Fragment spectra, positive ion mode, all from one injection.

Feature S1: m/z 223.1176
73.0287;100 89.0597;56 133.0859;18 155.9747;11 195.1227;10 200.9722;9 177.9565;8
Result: Tentatively 2-[2-[2-(2-hydroxyethoxy)ethoxy]ethoxy]ethyl formate, O=COCCOCCOCCOCCO or a related isomer (C9H18O6, [M+H]+). Class: Carboxylic acids and derivatives. Elutes at 0.1 min.
Peak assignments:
73.0287 C3H5O2+
89.0597 C4H9O2+
133.0859 C6H13O3+
195.1227 C8H19O5+
Chance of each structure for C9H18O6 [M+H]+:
2-[2-[2-(2-hydroxyethoxy)ethoxy]ethoxy]ethyl formate, O=COCCOCCOCCOCCO: 0.44
not listed: 0.56

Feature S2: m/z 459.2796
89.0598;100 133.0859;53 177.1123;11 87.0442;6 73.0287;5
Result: Tentatively decaethylene glycol, OCCOCCOCCOCCOCCOCCOCCOCCOCCOCCO (C20H42O11, [M+H]+). Class: Organooxygen compounds. Elutes at 0.1 min.
Peak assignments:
73.0287 C3H5O2+
87.0442 C4H7O2+
89.0598 C4H9O2+
133.0859 C6H13O3+
177.1123 C8H17O4+
Chance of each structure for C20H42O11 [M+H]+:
decaethylene glycol, OCCOCCOCCOCCOCCOCCOCCOCCOCCOCCO: 0.67
not listed: 0.33

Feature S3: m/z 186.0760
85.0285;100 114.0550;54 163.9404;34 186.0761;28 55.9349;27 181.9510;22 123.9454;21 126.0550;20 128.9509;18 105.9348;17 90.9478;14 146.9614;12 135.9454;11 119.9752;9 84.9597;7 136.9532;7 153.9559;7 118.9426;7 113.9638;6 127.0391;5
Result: Composition C8H12NO4+; not identified further. This scan alone may not settle the call. Elutes at 0.1 min.

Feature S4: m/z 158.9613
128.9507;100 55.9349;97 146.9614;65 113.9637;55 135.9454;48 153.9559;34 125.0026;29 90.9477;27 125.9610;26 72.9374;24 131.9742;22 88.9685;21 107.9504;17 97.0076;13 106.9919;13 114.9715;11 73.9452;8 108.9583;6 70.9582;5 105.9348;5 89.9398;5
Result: Reads as inorganic or metal-containing ion. Elutes at 0.1 min.

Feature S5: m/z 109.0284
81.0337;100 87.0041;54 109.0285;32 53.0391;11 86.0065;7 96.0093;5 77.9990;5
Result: Composition C6H5O2+; not identified further. Elutes at 0.1 min.
Peak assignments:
53.0391 C4H5+
81.0337 C5H5O+
109.0285 C6H5O2+ (precursor)
Chance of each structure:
5-Hydroxymethyl-2-furancarboxaldehyde, O=Cc1ccc(CO)o1 as [M+H-H2O]+: 0.30
1,4-benzoquinone, O=C1C=CC(=O)C=C1 as [M+H]+: 0.10
1,2-Benzoquinone, O=C1C=CC=CC1=O as [M+H]+: 0.06
not listed: 0.54

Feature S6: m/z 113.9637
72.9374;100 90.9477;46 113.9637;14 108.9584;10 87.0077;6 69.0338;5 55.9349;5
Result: Probably not a sample metabolite as such: iron adduct ion, FeC2H4NO+. Elutes at 0.1 min.

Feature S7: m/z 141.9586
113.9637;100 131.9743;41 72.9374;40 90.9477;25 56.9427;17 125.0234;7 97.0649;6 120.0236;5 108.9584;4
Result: Reads as inorganic or metal-containing ion. Elutes at 0.1 min.

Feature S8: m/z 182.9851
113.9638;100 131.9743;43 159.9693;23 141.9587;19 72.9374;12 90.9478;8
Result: Reads as inorganic or metal-containing ion. Elutes at 0.1 min.

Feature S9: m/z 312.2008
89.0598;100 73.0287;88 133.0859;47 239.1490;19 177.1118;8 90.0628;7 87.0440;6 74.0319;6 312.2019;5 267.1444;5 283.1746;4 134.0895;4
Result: Low-mass fragments fit 133.0859 C6H13O3+, 89.0598 C4H9O2+, 87.0440 C4H7O2+, 73.0287 C3H5O2+. Possible markers: 133.0859 (polyethylene glycol unit), 89.0598 (polyethylene glycol unit). Formula candidates: C13H30NO7+ (score 0.47, explains 80%). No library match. Elutes at 0.1 min.

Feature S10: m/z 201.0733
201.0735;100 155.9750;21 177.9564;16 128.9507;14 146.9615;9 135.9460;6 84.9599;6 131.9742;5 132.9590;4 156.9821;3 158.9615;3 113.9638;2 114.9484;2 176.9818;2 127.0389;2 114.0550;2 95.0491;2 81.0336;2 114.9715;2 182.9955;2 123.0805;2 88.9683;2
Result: Reads as inorganic or metal-containing ion. Elutes at 0.1 min.

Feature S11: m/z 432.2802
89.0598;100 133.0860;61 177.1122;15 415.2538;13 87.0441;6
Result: Likely Nonaethylene glycol, OCCOCCOCCOCCOCCOCCOCCOCCOCCO (C18H38O10, [M+NH4]+). Class: Organooxygen compounds. Elutes at 0.2 min.
Peak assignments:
87.0441 C4H7O2+
89.0598 C4H9O2+ (*CCOCCO)
133.0860 C6H13O3+ (*CCOCCOCCO)
177.1122 C8H17O4+ (*CCOCCOCCOCCO)
415.2538 C18H39O10+
Chance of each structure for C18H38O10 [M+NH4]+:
Nonaethylene glycol, OCCOCCOCCOCCOCCOCCOCCOCCOCCO: 0.88
not listed: 0.12

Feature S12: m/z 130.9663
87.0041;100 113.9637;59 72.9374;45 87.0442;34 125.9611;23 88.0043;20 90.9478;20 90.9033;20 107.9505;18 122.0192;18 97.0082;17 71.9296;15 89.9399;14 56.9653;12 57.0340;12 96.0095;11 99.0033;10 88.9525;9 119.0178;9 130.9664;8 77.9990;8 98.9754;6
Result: Probably not a sample metabolite as such: iron adduct ion, FeC2H5NO2+. Elutes at 0.2 min.

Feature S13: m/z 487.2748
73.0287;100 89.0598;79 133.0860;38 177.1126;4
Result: Ion formula probably C21H43O12+. Elutes at 0.2 min.
Peak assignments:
73.0287 C3H5O2+
89.0598 C4H9O2+
133.0860 C6H13O3+
177.1126 C8H17O4+
Chance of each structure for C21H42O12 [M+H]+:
O=COCCOCCOCCOCCOCCOCCOCCOCCOCCOCCO (in silico): 0.14
not listed: 0.86

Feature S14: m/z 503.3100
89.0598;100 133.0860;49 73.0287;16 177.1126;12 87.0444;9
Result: Low-mass fragments fit 133.0860 C6H13O3+, 89.0598 C4H9O2+, 87.0444 C4H7O2+, 73.0287 C3H5O2+. Possible markers: 133.0860 (polyethylene glycol unit), 89.0598 (polyethylene glycol unit). Formula candidates: C28H43N2O6+ (score 0.21, explains 79%). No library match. Elutes at 0.2 min.

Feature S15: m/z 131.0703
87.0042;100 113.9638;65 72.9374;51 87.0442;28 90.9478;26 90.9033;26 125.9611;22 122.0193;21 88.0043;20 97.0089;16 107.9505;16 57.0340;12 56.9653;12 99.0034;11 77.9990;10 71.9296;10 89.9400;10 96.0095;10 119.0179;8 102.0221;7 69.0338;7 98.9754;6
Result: Ion formula probably C6H11O3+. This scan alone may not settle the call. Some main peaks are unassigned, so the spectrum may be mixed. Elutes at 0.2 min.

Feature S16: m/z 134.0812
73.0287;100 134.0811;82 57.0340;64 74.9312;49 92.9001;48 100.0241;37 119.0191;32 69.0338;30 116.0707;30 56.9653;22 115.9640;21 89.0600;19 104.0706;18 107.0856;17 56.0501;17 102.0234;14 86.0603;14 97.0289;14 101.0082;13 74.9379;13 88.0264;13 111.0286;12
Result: Composition C5H12NO3+; not identified further. Elutes at 0.2 min.

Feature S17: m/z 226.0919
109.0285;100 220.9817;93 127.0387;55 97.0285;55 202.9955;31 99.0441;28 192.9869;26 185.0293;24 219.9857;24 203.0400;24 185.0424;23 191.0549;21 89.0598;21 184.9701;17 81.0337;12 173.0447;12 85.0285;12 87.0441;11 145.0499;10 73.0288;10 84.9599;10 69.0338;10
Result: Likely formula C7H12O7 ([M+NH4]+, ion C7H16NO7+). Elutes at 0.2 min.
Peak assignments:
69.0338 C4H5O+
73.0288 C3H5O2+
81.0337 C5H5O+
85.0285 C4H5O2+
87.0441 C4H7O2+
89.0598 C4H9O2+
97.0285 C5H5O2+
99.0441 C5H7O2+
109.0285 C6H5O2+
127.0387 C6H7O3+
145.0499 C6H9O4+
173.0447 C7H9O5+
191.0549 C7H11O6+
Chance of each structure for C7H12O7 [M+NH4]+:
(2,3,4,5,6-pentahydroxycyclohexyl) formate, O=COC1C(O)C(O)C(O)C(O)C1O: 0.11
[(2R,3R,4S,5R)-2,3,4,5-tetrahydroxy-6-oxohexyl] formate, O=COCC(O)C(O)C(O)C(O)C=O: 0.07
[(2R,3S,4S,5R)-3,4,5,6-tetrahydroxyoxan-2-yl]methyl formate, O=COCC1OC(O)C(O)C(O)C1O: 0.05
[2-(1,2-dihydroxyethyl)-4,5-dihydroxyoxolan-3-yl] formate, O=COC1C(O)C(O)OC1C(O)CO: 0.03
not listed: 0.74

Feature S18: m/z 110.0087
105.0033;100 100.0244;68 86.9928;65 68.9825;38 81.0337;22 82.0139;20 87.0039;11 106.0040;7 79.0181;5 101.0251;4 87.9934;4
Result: Probably not a sample metabolite as such: magnesium adduct ion, MgC3H4NO2+. Elutes at 0.2 min.

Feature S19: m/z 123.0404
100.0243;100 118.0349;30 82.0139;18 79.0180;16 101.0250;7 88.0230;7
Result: Probably not a sample metabolite as such: magnesium adduct ion, MgC4H7N2O+. Elutes at 0.2 min.

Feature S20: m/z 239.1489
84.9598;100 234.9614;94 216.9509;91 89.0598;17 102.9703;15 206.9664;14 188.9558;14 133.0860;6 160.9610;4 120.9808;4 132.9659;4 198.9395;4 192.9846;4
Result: Composition C10H23O6+; not identified further. Some main peaks are unassigned, so the spectrum may be mixed. Elutes at 0.2 min.

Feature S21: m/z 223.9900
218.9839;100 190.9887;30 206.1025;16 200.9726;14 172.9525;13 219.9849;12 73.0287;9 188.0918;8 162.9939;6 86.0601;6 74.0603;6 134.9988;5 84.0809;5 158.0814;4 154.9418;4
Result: Reads as metal adduct ion. Elutes at 0.2 min.

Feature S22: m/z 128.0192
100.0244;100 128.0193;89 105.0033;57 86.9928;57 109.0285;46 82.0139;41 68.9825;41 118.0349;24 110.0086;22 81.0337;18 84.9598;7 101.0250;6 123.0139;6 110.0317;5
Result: Probably not a sample metabolite as such: magnesium adduct ion, MgC3H6NO3+. Elutes at 0.2 min.

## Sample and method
Source given for the study: environmental samples
Instrument: Q Exactive
Preparation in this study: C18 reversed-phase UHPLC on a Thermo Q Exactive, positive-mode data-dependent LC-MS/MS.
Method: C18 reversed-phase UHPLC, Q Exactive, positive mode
Dataset: EMP 500 Metabolomics
